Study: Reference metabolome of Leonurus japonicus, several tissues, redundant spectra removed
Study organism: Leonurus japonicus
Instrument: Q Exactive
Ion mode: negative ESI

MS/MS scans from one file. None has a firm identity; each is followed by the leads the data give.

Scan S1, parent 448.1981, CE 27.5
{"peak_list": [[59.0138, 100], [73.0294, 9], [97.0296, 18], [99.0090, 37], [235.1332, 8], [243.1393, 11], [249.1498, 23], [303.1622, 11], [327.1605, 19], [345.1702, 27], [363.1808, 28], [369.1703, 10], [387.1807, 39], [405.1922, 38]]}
Best ion formula, uncertain: C23H30NO8-.
Annotated peaks: m/z 59.0138 C2H3O2- | m/z 73.0294 C3H5O2- | m/z 97.0296 C5H5O2- | m/z 99.0090 C4H3O3- | m/z 243.1393 C16H19O2- | m/z 249.1498 C15H21O3- | m/z 327.1605 C20H23O4- | m/z 345.1702 C20H25O5- | m/z 363.1808 C20H27O6- loss of C3H3NO2 | m/z 369.1703 C22H25O5- loss of CH5NO3 | m/z 387.1807 C22H27O6- loss of CH3NO2 | m/z 405.1922 C22H29O7- loss of HNCO

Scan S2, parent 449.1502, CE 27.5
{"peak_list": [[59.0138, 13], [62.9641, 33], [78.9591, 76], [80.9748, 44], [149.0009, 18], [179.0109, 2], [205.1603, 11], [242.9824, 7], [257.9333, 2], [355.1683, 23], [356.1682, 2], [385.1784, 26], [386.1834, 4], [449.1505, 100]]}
C19H31O8P2-; most likely C19H32O8P2 as [M-H]-. No structure assigned.
Annotated peaks: m/z 59.0138 C2H3O2- | m/z 78.9591 O3P- | m/z 80.9748 H2O3P- | m/z 149.0009 C4H6O4P- | m/z 205.1603 C14H21O- | m/z 242.9824 C5H9O7P2- | m/z 355.1683 C18H28O5P- loss of CH3O3P | m/z 449.1505 C19H31O8P2- (precursor)

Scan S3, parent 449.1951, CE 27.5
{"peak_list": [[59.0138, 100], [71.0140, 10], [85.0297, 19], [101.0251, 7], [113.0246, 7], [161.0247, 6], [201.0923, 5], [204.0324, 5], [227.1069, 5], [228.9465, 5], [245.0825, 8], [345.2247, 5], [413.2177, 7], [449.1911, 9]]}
C21H34ClO8-; most likely C21H34O8 as [M+Cl]-. No structure assigned.
Annotated peaks: m/z 59.0138 C2H3O2- | m/z 71.0140 C3H3O2- | m/z 85.0297 C4H5O2- | m/z 101.0251 C4H5O3- | m/z 113.0246 C5H5O3- | m/z 161.0247 C9H5O3- | m/z 201.0923 C13H13O2- | m/z 227.1069 C9H20ClO4- | m/z 245.0825 C14H13O4- | m/z 413.2177 C21H33O8- loss of HCl | m/z 449.1911 C21H34ClO8- (precursor)

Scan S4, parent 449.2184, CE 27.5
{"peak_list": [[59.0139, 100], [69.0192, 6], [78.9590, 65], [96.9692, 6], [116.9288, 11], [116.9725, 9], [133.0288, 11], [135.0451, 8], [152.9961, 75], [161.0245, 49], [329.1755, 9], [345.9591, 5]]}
C24H33O8-; most likely C24H34O8 as [M-H]-. No structure assigned.
Annotated peaks: m/z 59.0139 C2H3O2- | m/z 133.0288 C8H5O2- | m/z 135.0451 C8H7O2- | m/z 161.0245 C9H5O3- | m/z 329.1755 C20H25O4-

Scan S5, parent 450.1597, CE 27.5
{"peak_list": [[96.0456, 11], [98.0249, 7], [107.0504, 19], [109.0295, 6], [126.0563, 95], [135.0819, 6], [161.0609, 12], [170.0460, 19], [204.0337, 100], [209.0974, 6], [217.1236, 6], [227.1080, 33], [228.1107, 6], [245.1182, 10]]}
Small ions: 170.0460 C7H8NO4-, 135.0819 C9H11O-, 126.0563 C6H8NO2-, 109.0295 C6H5O2-, 107.0504 C7H7O-, 98.0249 C4H4NO2-, 96.0456 C5H6NO-. Candidate ion formulas, none certain: C22H28NO7S-, score 0.48.

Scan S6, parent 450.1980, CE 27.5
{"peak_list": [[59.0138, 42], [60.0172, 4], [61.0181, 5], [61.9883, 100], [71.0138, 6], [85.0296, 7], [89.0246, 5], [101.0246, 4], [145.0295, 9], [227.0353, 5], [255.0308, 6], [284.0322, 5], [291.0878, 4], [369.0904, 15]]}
Candidate ion formulas, none certain: C19H32NO11-, score 0.84. Under C19H32NO11-: fragments: 227.0353 C13H7O4-, 145.0295 C9H5O2-, 101.0246 C4H5O3-, 89.0246 C3H5O3-, 85.0296 C4H5O2-, 71.0138 C3H3O2-, 59.0138 C2H3O2-.

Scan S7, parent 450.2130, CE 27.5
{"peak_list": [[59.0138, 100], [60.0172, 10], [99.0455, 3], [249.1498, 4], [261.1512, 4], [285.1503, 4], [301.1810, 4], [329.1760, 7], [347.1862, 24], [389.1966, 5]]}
Best ion formula, uncertain: C23H32NO8-.
Annotated peaks: m/z 59.0138 C2H3O2- | m/z 301.1810 C19H25O3- | m/z 329.1760 C20H25O4- | m/z 347.1862 C20H27O5- | m/z 389.1966 C22H29O6- loss of CH3NO2

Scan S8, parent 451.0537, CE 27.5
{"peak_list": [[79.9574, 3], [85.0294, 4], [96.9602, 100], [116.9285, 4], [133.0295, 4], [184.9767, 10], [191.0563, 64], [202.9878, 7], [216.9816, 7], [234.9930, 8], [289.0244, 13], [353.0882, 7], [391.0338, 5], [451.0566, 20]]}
Best ion formula, uncertain: C16H19O13S-.
Candidates for C16H20O13S [M-H]-, with the chance of each: 0.11 O=C(CC(OS(=O)(=O)O)c1ccc(O)c(O)c1)OC1CC(O)(C(=O)O)CC(O)C1O (in silico) | 0.89 none of these
Annotated peaks: m/z 85.0294 C4H5O2- | m/z 96.9602 HO4S- | m/z 184.9767 C3H5O7S- | m/z 191.0563 C7H11O6- | m/z 202.9878 C3H7O8S- | m/z 216.9816 C7H5O6S- | m/z 234.9930 C7H7O7S- | m/z 289.0244 C7H13O10S- | m/z 353.0882 C16H17O9- loss of H2O4S | m/z 391.0338 C14H15O11S- loss of C2H4O2 | m/z 451.0566 C16H19O13S- (precursor)
